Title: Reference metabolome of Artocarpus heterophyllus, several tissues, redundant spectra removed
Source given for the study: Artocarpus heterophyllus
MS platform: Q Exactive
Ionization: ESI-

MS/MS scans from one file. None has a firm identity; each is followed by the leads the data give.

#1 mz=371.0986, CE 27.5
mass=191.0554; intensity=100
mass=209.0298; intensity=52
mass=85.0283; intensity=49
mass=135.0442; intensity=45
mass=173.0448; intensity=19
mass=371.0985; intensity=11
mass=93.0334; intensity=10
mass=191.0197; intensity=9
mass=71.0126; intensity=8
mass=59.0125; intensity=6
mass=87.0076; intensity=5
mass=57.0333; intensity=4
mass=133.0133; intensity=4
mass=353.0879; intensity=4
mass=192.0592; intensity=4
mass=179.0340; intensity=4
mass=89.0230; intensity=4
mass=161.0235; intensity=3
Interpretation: C16H19O10-; most likely C16H20O10 as [M-H]-. No structure assigned.

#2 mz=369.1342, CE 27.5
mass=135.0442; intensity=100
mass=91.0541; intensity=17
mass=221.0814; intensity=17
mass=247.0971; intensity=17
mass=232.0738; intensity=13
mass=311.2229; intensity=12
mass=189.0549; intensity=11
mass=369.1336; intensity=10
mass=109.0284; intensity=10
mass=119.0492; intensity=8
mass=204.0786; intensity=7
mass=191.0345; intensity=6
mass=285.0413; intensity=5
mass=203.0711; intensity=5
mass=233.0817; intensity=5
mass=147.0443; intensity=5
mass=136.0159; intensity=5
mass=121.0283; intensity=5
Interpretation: C21H21O6-; most likely C21H22O6 as [M-H]-. No structure assigned.

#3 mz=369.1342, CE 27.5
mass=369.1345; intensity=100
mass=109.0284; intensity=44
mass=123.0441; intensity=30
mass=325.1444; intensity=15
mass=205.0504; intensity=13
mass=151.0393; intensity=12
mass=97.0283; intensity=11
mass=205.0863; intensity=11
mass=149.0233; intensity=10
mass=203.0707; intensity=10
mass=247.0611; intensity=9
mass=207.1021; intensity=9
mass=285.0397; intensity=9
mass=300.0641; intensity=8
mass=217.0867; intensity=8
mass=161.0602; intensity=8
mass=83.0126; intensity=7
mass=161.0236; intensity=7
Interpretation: Mass differences fit CO2 to 325.1444. Formula: undetermined. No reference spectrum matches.
